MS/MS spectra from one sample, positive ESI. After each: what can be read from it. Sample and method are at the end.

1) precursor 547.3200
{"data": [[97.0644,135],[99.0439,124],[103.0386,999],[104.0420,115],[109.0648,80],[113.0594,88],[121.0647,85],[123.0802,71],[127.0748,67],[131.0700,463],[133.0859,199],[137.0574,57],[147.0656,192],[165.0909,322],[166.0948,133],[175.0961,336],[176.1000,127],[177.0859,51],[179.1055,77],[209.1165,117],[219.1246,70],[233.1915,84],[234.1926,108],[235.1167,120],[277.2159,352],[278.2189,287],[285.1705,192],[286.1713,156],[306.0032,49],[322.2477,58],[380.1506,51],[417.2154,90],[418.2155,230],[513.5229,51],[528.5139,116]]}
Tentative formulas, best first: C26H47N2O10+, score 0.13. Fragments with one fitting formula: 133.0859 C6H13O3+, 131.0700 C6H11O3+, 123.0802 C8H11O+, 121.0647 C8H9O+, 113.0594 C6H9O2+, 109.0648 C7H9O+, 103.0386 C4H7O3+, 99.0439 C5H7O2+, 97.0644 C6H9O+. Possible markers: 133.0859 (polyethylene glycol unit). RT = 4.0 min

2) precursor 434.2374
{"data": [[95.0482,222,"C6H7O+"],[95.0846,174,"C7H11+"],[97.0643,808,"C6H9O+"],[99.0437,999,"C5H7O2+"],[99.0802,204,"C6H11O+"],[101.0593,460,"C5H9O2+"],[109.0640,210,"C7H9O+"],[109.0998,205],[111.0446,156,"C6H7O2+"],[111.0804,194,"C7H11O+"],[113.0594,586,"C6H9O2+"],[115.0751,364,"C6H11O2+"],[117.0096,429],[121.1004,188,"C9H13+"],[123.0799,453,"C8H11O+"],[123.1158,185,"C9H15+"],[125.0600,248,"C7H9O2+"],[125.0959,140,"C8H13O+"],[127.0752,276,"C7H11O2+"],[131.0702,194,"C6H11O3+"],[137.0952,147,"C9H13O+"],[139.0751,224,"C8H11O2+"],[141.0905,209,"C8H13O2+"],[147.0209,295],[153.0897,148],[155.0711,150],[157.0873,161],[169.0852,195,"C9H13O3+"],[270.8744,142],[321.0266,281],[322.0259,147],[377.0907,627],[378.0928,457],[398.3106,149],[415.3154,158],[416.3267,151]]}
Ion formula probably C20H36NO9+. This scan alone may not settle the call. Estimated probability 0.66. RT = 4.0 min

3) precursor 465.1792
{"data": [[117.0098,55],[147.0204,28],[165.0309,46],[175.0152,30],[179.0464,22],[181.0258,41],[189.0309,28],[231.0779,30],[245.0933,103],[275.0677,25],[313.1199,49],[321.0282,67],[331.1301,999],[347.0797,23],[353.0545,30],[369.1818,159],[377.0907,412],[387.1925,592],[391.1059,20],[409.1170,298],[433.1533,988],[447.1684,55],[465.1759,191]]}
Tentative formulas, best first: C20H35O8P2+, score 0.62. Top candidate: [M+H]+ of C20H34O8P2. If C20H35O8P2+: fragments: 447.1684 C20H33O7P2+, 433.1533 C19H31O7P2+, 409.1170 C16H27O8P2+, 377.0907 C15H23O7P2+, 369.1818 C19H30O5P+, 321.0282 C11H15O7P2+, 313.1199 C15H22O5P+, 245.0933 C11H18O4P+, 181.0258 C5H10O5P+, 165.0309 C5H10O4P+. Neutral losses: CH4O to 433.1533, C4H8 to 409.1170. RT = 4.1 min

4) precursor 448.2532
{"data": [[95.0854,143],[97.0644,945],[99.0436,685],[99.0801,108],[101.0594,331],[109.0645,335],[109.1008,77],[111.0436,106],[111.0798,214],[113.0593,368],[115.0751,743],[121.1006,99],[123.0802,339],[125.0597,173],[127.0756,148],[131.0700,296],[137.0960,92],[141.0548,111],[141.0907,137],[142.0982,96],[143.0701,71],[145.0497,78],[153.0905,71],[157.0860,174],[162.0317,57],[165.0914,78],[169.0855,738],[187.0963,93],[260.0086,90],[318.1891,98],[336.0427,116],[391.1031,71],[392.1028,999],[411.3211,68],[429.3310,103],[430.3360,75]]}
Fragments with one fitting formula: 165.0914 C10H13O2+, 157.0860 C8H13O3+, 143.0701 C7H11O3+, 141.0907 C8H13O2+, 141.0548 C7H9O3+, 137.0960 C9H13O+, 131.0700 C6H11O3+, 127.0756 C7H11O2+, 125.0597 C7H9O2+, 123.0802 C8H11O+, 121.1006 C9H13+, 115.0751 C6H11O2+, 113.0593 C6H9O2+, 109.1008 C8H13+, 109.0645 C7H9O+, 101.0594 C5H9O2+, 99.0801 C6H11O+, 95.0854 C7H11+. RT = 4.1 min

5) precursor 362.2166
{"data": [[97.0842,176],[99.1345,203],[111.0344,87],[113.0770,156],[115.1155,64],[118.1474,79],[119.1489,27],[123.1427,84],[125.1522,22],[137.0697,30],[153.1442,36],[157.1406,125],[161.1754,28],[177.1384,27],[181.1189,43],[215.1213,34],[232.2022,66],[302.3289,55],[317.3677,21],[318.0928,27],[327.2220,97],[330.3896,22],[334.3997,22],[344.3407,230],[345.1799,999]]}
The ion is C17H32NO7+. This scan alone may not settle the call. RT = 4.1 min

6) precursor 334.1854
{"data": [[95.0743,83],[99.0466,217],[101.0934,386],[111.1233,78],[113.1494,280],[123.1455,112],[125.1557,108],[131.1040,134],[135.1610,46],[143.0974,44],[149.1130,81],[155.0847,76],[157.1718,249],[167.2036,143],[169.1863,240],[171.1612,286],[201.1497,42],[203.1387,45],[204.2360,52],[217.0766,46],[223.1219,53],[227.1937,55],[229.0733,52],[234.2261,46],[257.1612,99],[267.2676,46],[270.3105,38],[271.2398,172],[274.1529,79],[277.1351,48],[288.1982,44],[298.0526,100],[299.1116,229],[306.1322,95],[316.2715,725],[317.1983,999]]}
The ion is C15H28NO7+. This scan alone may not settle the call. Much of the strong signal is not assigned to this ion. RT = 4.1 min

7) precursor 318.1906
{"data": [[95.0852,57,"C7H11+"],[97.0644,486,"C6H9O+"],[99.0436,999,"C5H7O2+"],[99.0806,22],[101.0594,156,"C5H9O2+"],[107.0847,27],[109.0647,37],[109.1006,54,"C8H13+"],[111.0438,46,"C6H7O2+"],[111.0804,60,"C7H11O+"],[113.0594,129,"C6H9O2+"],[115.0750,403,"C6H11O2+"],[123.0800,107,"C8H11O+"],[125.0589,50,"C7H9O2+"],[127.0753,32],[137.0958,53,"C9H13O+"],[139.0757,28],[141.0914,75,"C8H13O2+"],[142.0983,30],[143.0703,25],[145.0495,55,"C6H9O4+"],[146.9190,20],[155.0702,26],[157.0856,427,"C8H13O3+"],[165.0909,50,"C10H13O2+"],[169.0856,55,"C9H13O3+"],[183.1027,25],[203.0924,27],[318.1886,68,"C15H28NO6+ (precursor)"]]}
Likely formula C15H24O6 ([M+NH4]+, ion C15H28NO6+). Estimated probability 0.88. RT = 4.1 min.
Possible structures for C15H24O6 [M+NH4]+ (probability): CC=COC1C(C2COC(C)(C)O2)OC2OC(C)(C)OC21 0.11; none of these 0.89

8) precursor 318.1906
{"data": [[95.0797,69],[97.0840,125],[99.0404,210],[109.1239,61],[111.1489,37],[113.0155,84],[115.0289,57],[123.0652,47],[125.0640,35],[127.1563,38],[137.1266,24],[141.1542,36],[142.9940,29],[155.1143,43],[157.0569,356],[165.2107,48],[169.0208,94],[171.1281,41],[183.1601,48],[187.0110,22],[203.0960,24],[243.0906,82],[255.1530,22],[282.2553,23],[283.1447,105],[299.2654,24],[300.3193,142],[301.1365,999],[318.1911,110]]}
The ion is C15H28NO6+. This scan alone may not settle the call. Much of the strong signal is not assigned to this ion. RT = 4.2 min

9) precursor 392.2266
{"data": [[90.0663,120],[95.0859,140,"C7H11+"],[97.0645,717,"C6H9O+"],[99.0437,999,"C5H7O2+"],[101.0215,125],[101.0593,302,"C5H9O2+"],[109.0645,281,"C7H9O+"],[111.0445,197,"C6H7O2+"],[111.0802,263,"C7H11O+"],[113.0593,528,"C6H9O2+"],[115.0749,480,"C6H11O2+"],[120.9263,122],[121.1007,177,"C9H13+"],[123.0800,287,"C8H11O+"],[125.0585,144,"C7H9O2+"],[127.9838,150],[130.0836,127],[131.0696,219,"C6H11O3+"],[137.0967,216,"C9H13O+"],[141.0896,258],[157.0865,242,"C8H13O3+"],[164.1060,223,"C10H14NO+"],[169.0845,186],[230.9888,128],[247.7961,145],[324.6504,126],[336.3312,157],[371.8524,138],[374.2501,190]]}
Ion formula probably C18H34NO8+. Estimated probability 0.64. RT = 4.2 min

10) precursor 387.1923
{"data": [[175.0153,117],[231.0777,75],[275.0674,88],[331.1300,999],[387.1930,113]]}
Tentative formulas, best first: C19H32O6P+, score 0.50. Neutral losses: C4H8 to 331.1300. RT = 4.2 min

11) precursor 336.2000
{"data": [[95.0212,339],[97.0646,999,"C6H9O+"],[99.0436,569,"C5H7O2+"],[101.0591,535,"C5H9O2+"],[111.0439,447,"C6H7O2+"],[123.0803,996,"C8H11O+"],[138.0918,652],[146.8424,338],[162.1271,468,"C11H16N+"],[164.1059,685,"C10H14NO+"],[214.1595,447],[218.1534,385,"C14H20NO+"],[221.2401,375],[222.1479,707,"C13H20NO2+"],[268.0146,391],[318.1655,384],[318.2082,887],[318.2440,884]]}
Ion formula probably C15H30NO7+. The call may need more than this one scan. Estimated probability 0.67. RT = 4.3 min

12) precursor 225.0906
{"data": [[105.0332,62,"C7H5O+"],[165.0697,240,"C13H9+"],[197.0958,999,"C14H13O+"],[225.0908,603,"C15H13O2+ (precursor)"]]}
Tentatively methyl 2-hydroxy-2,2-diphenylacetate, COC(=O)C(O)(c1ccccc1)c1ccccc1 (C15H14O3, [M+H-H2O]+). Estimated probability 0.69. RT = 4.4 min.
Possible structures for C15H14O3 [M+H-H2O]+ (probability): methyl 2-hydroxy-2,2-diphenylacetate, COC(=O)C(O)(c1ccccc1)c1ccccc1 0.69; none of these 0.31

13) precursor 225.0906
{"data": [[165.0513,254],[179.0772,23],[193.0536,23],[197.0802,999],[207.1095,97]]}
The ion is C15H13O2+. This scan alone may not settle the call. Much of the strong signal is not assigned to this ion. RT = 4.4 min

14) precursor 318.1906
{"data": [[95.0851,52,"C7H11+"],[97.0644,421,"C6H9O+"],[99.0437,999,"C5H7O2+"],[99.0807,37],[101.0594,161,"C5H9O2+"],[109.0642,56,"C7H9O+"],[109.1010,41,"C8H13+"],[111.0438,56,"C6H7O2+"],[111.0800,58,"C7H11O+"],[113.0595,114,"C6H9O2+"],[115.0752,402,"C6H11O2+"],[123.0803,90,"C8H11O+"],[125.0594,48,"C7H9O2+"],[127.0754,24],[137.0962,49,"C9H13O+"],[139.0752,23],[141.0909,76,"C8H13O2+"],[142.0995,24],[143.0691,24],[145.0492,45,"C6H9O4+"],[153.0899,32],[157.0858,433,"C8H13O3+"],[165.0910,42,"C10H13O2+"],[167.1055,30],[169.0860,55,"C9H13O3+"],[203.0914,41,"C9H15O5+"],[258.1943,30],[300.2002,30]]}
Likely formula C15H24O6 ([M+NH4]+, ion C15H28NO6+). Estimated probability 0.87. RT = 4.4 min.
Possible structures for C15H24O6 [M+NH4]+ (probability): CC=COC1C(C2COC(C)(C)O2)OC2OC(C)(C)OC21 0.11; none of these 0.89

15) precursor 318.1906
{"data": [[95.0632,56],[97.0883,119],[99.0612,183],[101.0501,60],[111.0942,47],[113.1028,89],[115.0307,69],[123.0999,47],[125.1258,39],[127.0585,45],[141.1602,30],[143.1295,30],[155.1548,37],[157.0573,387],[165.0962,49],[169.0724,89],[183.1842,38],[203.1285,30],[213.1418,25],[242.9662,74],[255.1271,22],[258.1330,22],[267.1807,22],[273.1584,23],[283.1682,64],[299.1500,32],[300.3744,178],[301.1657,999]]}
The ion is C15H28NO6+. This scan alone may not settle the call. RT = 4.4 min

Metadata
Sample origin: Homo sapiens
Acquired on: LTQ Velos ETD
Material: blood plasma
Method: LC-MS/MS lipidomics, positive mode
Title: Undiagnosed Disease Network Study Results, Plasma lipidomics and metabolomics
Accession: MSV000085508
